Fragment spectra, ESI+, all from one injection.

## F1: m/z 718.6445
665.595:999[C44H77N2O2+ (2 H2O + NH3 lost)] 701.616:470[C44H81N2O4+ (NH3 lost)] 384.324:392 401.350:348 683.608:210[C44H79N2O3+ (H2O + NH3 lost)] 355.300:43[C25H39O+]
Best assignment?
Ion C44H84N3O4+, likely [M+NH4]+ of C44H80N2O4; structure open. (p = 0.72). RT 11.0 min.
Ranked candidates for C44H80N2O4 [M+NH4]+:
- CCCCCCC(O)CCCCCCCCCCC(=O)NCc1cccc(CNC(=O)CCCCCCCCCCC(O)CCCCCC)c1, p=0.30
- CCCCCCC(O)CCCCCCCCCCC(=O)NCc1ccc(CNC(=O)CCCCCCCCCCC(O)CCCCCC)cc1, p=0.08
- other, p=0.62

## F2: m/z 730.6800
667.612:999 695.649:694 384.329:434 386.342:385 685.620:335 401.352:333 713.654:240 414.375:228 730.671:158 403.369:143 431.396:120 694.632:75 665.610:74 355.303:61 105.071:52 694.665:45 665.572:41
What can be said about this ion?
Mass differences fit NH3 to 713.654, C2H7N to 685.620. By mass alone: 105.071 C8H9+. RT 11.0 min.

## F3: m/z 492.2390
492.237:999[C29H34NO6+ (precursor)] 163.074:450[C10H11O2+] 133.066:410[C9H9O+] 107.050:247[C7H7O+] 325.141:239 145.065:228[C10H9O+] 189.090:187[C12H13O2+] 105.071:162[C8H9+] 147.080:161[C10H11O+] 121.064:115[C8H9O+] 171.080:112[C12H11O+] 265.120:102 159.079:91 307.133:89[C20H19O3+ (C9H15NO3 lost)] 475.220:81 221.091:78 295.128:75 91.055:75[C7H7+]
Best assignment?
Ion C29H34NO6+, likely [M+NH4]+ of C29H30O6; structure open. (p = 0.95). RT 11.0 min.
Ranked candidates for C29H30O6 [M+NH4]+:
- c1ccc(OCC2CO2)c(Cc2cccc(Cc3ccccc3OCC3CO3)c2OCC2CO2)c1, p=0.09
- CC(c1ccc(OCC2CO2)cc1)(c1ccc(OCC2CO2)cc1)c1ccc(OCC2CO2)cc1, p=0.06
- c1cc(OCC2CO2)ccc1Cc1ccc(Cc2ccc(OCC3CO3)cc2)c(OCC2CO2)c1, p=0.04
- other, p=0.81

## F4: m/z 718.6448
665.594:999[C44H77N2O2+ (2 H2O + NH3 lost)] 701.616:460[C44H81N2O4+ (NH3 lost)] 384.325:441 401.351:334[C26H45N2O+] 683.610:225[C44H79N2O3+ (H2O + NH3 lost)] 355.298:57
Which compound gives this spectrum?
Ion C44H84N3O4+, likely [M+NH4]+ of C44H80N2O4; structure open. (p = 0.72). RT 11.0 min.
Ranked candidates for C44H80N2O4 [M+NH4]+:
- CCCCCCC(O)CCCCCCCCCCC(=O)NCc1cccc(CNC(=O)CCCCCCCCCCC(O)CCCCCC)c1, p=0.30
- CCCCCCC(O)CCCCCCCCCCC(=O)NCc1ccc(CNC(=O)CCCCCCCCCCC(O)CCCCCC)cc1, p=0.08
- other, p=0.62

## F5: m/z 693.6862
675.681:999[C44H87N2O2+ (H2O lost)] 693.689:343[C44H89N2O3+ (precursor)] 383.401:213[C24H51N2O+] 409.413:180[C26H53N2O+] 392.382:85 411.428:42 675.731:40
What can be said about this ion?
Ion C44H89N2O3+, likely [M+H]+ of C44H88N2O3; structure open. (p = 0.88). RT 10.8 min.

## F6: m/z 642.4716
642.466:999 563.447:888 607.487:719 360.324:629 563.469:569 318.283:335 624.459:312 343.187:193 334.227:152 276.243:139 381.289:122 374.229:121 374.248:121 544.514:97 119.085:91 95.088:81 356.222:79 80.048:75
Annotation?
Mass differences fit H2O to 624.459. By mass alone: 119.085 C9H11+. RT 10.8 min.

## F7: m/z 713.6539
695.645:999[C46H83N2O2+ (H2O lost)] 414.370:358 384.327:199[C26H42NO+] 431.401:129[C28H51N2O+] 401.358:123 401.372:86[C23H49N2O3+] 355.303:58 282.281:45[C18H36NO+]
What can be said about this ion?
Ion formula probably C46H85N2O3+. (p = 0.65). RT 10.9 min.

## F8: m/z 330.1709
105.070:999[C8H9+] 133.064:937[C9H9O+ (C10H15NO3 lost)] 107.049:596[C7H7O+] 163.076:580[C10H11O2+ (C9H13NO2 lost)] 121.064:334[C8H9O+] 91.055:301[C7H7+] 189.090:186 131.048:175[C9H7O+ (C10H17NO3 lost)] 159.079:170 171.080:136[C12H11O+ (C7H13NO3 lost)] 145.066:128[C10H9O+ (C9H15NO3 lost)] 103.054:117[C8H7+] 115.055:105[C9H7+] 79.055:102 207.108:100 128.065:98 147.082:98 109.065:93[C7H9O+]
Annotation?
[M+NH4]+ of C19H20O4; a weak lead is c1cc(OCC2CO2)ccc1Cc1ccc(OCC2CO2)cc1 or something close to it. Likely class: Benzene and substituted derivatives. (p = 0.56). RT 11.0 min.
Ranked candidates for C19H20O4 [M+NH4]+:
- c1cc(OCC2CO2)ccc1Cc1ccc(OCC2CO2)cc1, p=0.30
- c1ccc(OCC2CO2)c(Cc2ccccc2OCC2CO2)c1, p=0.12
- c1ccc(OCC2CO2)c(Cc2ccc(OCC3CO3)cc2)c1, p=0.07
- other, p=0.51

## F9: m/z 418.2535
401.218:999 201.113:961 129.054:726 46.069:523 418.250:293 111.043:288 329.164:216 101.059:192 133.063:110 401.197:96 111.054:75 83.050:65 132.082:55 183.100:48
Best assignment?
By mass alone: 132.082 C9H10N+, 83.050 C5H7O+. RT 11.0 min.

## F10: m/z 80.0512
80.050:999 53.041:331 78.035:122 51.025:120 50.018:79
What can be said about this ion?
The ion is C5H6N+. RT 11.0 min.

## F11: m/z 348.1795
133.065:999[C9H9O+] 107.051:389 105.071:302[C8H9+] 163.078:241 121.065:181[C8H9O+] 181.085:161[C10H13O3+ (C9H13NO2 lost)] 207.102:136[C12H15O3+ (C7H11NO2 lost)] 91.056:106 147.083:104 145.063:62 105.081:62 348.176:48 103.056:48 159.080:43[C11H11O+ (C8H15NO4 lost)] 144.064:41
What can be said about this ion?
Ion C19H26NO5+, likely [M+NH4]+ of C19H22O5; structure open. (p = 0.74). RT 11.0 min.
Ranked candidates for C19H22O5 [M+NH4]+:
- OCC(O)COc1ccc(Cc2ccc(OCC3CO3)cc2)cc1, p=0.13
- OCC(O)COc1ccccc1Cc1ccccc1OCC1CO1, p=0.06
- OCC(O)COc1ccccc1Cc1ccc(OCC2CO2)cc1, p=0.05
- other, p=0.76

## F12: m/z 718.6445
665.598:999[C44H77N2O2+ (2 H2O + NH3 lost)] 701.621:448[C44H81N2O4+ (NH3 lost)] 384.329:379[C26H42NO+] 401.354:320[C26H45N2O+] 683.607:199[C44H79N2O3+ (H2O + NH3 lost)]
Identity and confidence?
Ion C44H84N3O4+, likely [M+NH4]+ of C44H80N2O4; structure open. (p = 0.72). RT 11.0 min.
Ranked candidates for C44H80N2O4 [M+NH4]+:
- CCCCCCC(O)CCCCCCCCCCC(=O)NCc1cccc(CNC(=O)CCCCCCCCCCC(O)CCCCCC)c1, p=0.30
- CCCCCCC(O)CCCCCCCCCCC(=O)NCc1ccc(CNC(=O)CCCCCCCCCCC(O)CCCCCC)cc1, p=0.08
- other, p=0.62

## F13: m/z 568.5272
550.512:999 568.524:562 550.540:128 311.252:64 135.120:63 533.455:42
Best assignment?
Likely inorganic or metal-containing ion. (p = 0.80). RT 10.7 min.

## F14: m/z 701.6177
665.595:999[C44H77N2O2+ (2 H2O lost)] 384.325:451[C26H42NO+] 401.352:371[C26H45N2O+] 701.615:355[C44H81N2O4+ (precursor)] 683.606:209[C44H79N2O3+ (H2O lost)] 355.300:62[C25H39O+] 666.591:61
Which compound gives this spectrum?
[M+H]+ of C44H80N2O4; a weak lead is CCCCCCC(O)CCCCCCCCCCC(=O)NCc1cccc(CNC(=O)CCCCCCCCCCC(O)CCCCCC)c1 or something close to it. Likely class: Fatty Acyls. (p = 0.55). RT 11.0 min.
Ranked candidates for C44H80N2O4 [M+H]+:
- CCCCCCC(O)CCCCCCCCCCC(=O)NCc1cccc(CNC(=O)CCCCCCCCCCC(O)CCCCCC)c1, p=0.55
- CCCCCCC(O)CCCCCCCCCCC(=O)NCc1ccc(CNC(=O)CCCCCCCCCCC(O)CCCCCC)cc1, p=0.05
- other, p=0.40

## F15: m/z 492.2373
492.240:999[C29H34NO6+ (precursor)] 163.076:734[C10H11O2+] 133.065:478[C9H9O+] 145.065:376[C10H9O+] 107.049:347[C7H7O+] 325.143:326[C20H21O4+ (C9H13NO2 lost)] 105.071:320[C8H9+] 189.091:220[C12H13O2+] 159.079:179 121.065:178[C8H9O+] 307.123:175 251.105:129[C17H15O2+] 147.082:122 177.090:117 207.104:104[C15H13N+•] 195.080:88[C14H11O+] 171.084:85 295.130:84
Which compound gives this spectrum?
Ion C29H34NO6+, likely [M+NH4]+ of C29H30O6; structure open. (p = 0.95). RT 10.7 min.
Ranked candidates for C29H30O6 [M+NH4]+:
- c1ccc(OCC2CO2)c(Cc2cccc(Cc3ccccc3OCC3CO3)c2OCC2CO2)c1, p=0.09
- CC(c1ccc(OCC2CO2)cc1)(c1ccc(OCC2CO2)cc1)c1ccc(OCC2CO2)cc1, p=0.06
- c1cc(OCC2CO2)ccc1Cc1ccc(Cc2ccc(OCC3CO3)cc2)c(OCC2CO2)c1, p=0.04
- other, p=0.81

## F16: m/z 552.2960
163.075:999[C10H11O2+] 133.067:780 107.049:599[C7H7O+] 145.065:544[C10H9O+] 552.296:390[C32H42NO7+ (precursor)] 105.071:362 147.080:356[C10H11O+] 121.065:307[C8H9O+] 325.142:300[C20H21O4+] 159.080:265[C11H11O+] 307.124:252 181.081:204 177.089:191 249.139:191 119.051:189 277.114:189 239.107:187[C16H15O2+] 135.082:176
Annotation?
Ion formula probably C32H42NO7+. This scan alone may not settle the call. (p = 0.78). RT 11.0 min.

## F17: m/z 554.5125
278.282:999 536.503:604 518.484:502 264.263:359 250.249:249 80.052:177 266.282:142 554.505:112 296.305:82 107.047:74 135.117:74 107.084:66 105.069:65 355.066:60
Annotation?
The ion is C34H68NO4+. This scan alone may not settle the call. RT 10.9 min.

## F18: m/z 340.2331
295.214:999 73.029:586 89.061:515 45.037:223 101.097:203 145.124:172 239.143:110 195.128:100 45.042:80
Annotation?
Ion formula probably C15H34NO7+. The call may need more than this one scan. RT 11.0 min.

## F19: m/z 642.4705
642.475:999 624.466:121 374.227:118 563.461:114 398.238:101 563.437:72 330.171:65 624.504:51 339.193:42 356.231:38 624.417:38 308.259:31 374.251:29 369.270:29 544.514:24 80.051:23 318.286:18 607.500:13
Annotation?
Ion formula probably C34H69NNaO6S+. This ion alone may not settle the call. RT 10.9 min.

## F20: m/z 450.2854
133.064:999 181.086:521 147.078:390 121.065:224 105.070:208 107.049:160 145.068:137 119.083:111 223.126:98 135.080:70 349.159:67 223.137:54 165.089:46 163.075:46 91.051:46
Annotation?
By mass alone: 121.065 C8H9O+, 105.070 C8H9+. RT 11.0 min.

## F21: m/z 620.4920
620.490:999[C34H70NO6S+ (precursor)] 602.479:740[C34H68NO5S+ (H2O lost)] 352.250:678[C17H38NO4S+] 334.241:630[C17H36NO3S+] 584.463:253 124.006:55[C2H6NO3S+] 603.342:54 584.508:47 109.100:34
Best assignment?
[M+H]+ of C34H69NO6S; a weak lead is Sulfobacin A, CC(C)CCCCCCCCCCCC(O)CC(=O)NC(CS(=O)(=O)O)C(O)CCCCCCCCCCCC(C)C or something close to it. Likely class: Fatty Acyls. (p = 0.51). RT 11.0 min.
Ranked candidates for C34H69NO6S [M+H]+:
- Sulfobacin A, CC(C)CCCCCCCCCCCC(O)CC(=O)NC(CS(=O)(=O)O)C(O)CCCCCCCCCCCC(C)C, p=0.51
- CCCCCCCCCCCCCCCC(O)C(=O)NC(CS(=O)(=O)O)C(O)CCCCCCCCCCCCCC, p=0.09
- other, p=0.40

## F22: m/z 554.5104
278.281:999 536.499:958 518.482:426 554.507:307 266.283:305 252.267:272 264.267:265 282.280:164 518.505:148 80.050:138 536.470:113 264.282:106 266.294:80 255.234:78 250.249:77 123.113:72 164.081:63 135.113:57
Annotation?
Ion formula probably C34H68NO4+. This scan alone may not settle the call. RT 10.9 min.

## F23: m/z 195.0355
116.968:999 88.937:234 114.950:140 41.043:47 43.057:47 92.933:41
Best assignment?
Likely inorganic or metal-containing ion. (p = 0.80). RT 11.1 min.

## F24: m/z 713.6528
695.641:999[C46H83N2O2+ (H2O lost)] 386.342:483[C26H44NO+] 713.649:289[C46H85N2O3+ (precursor)] 412.356:279[C28H46NO+] 403.369:211[C26H47N2O+] 429.386:175[C28H49N2O+] 650.636:76 105.071:53[C8H9+] 414.385:48
What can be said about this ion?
Ion formula probably C46H85N2O3+. (p = 0.61). RT 10.7 min.

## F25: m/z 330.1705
105.070:999[C8H9+] 133.063:912 107.049:681[C7H7O+] 163.074:614 121.064:426[C8H9O+] 91.055:363[C7H7+] 115.053:245 330.168:192[C19H24NO4+ (precursor)] 189.090:182[C12H13O2+ (C7H11NO2 lost)] 79.055:154[C6H7+] 159.080:149[C11H11O+ (C8H13NO3 lost)] 121.030:144 131.051:143 103.056:142 77.040:139[C6H5+] 145.065:134[C10H9O+ (C9H15NO3 lost)] 147.079:114 131.084:111
Which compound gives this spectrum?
[M+NH4]+ of C19H20O4; a weak lead is c1cc(OCC2CO2)ccc1Cc1ccc(OCC2CO2)cc1 or something close to it. Likely class: Benzene and substituted derivatives. (p = 0.56). RT 11.0 min.
Ranked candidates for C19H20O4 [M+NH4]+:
- c1cc(OCC2CO2)ccc1Cc1ccc(OCC2CO2)cc1, p=0.30
- c1ccc(OCC2CO2)c(Cc2ccccc2OCC2CO2)c1, p=0.12
- c1ccc(OCC2CO2)c(Cc2ccc(OCC3CO3)cc2)c1, p=0.07
- other, p=0.51

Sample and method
Source given for the study: unidentified soil organisms
Mass spectrometer: TripleTOF 5600
Material: soil
Method: positive mode, TripleTOF 5600
Study: Nitrogen deposition soil samples
Keywords: untargeted soil metabolomics
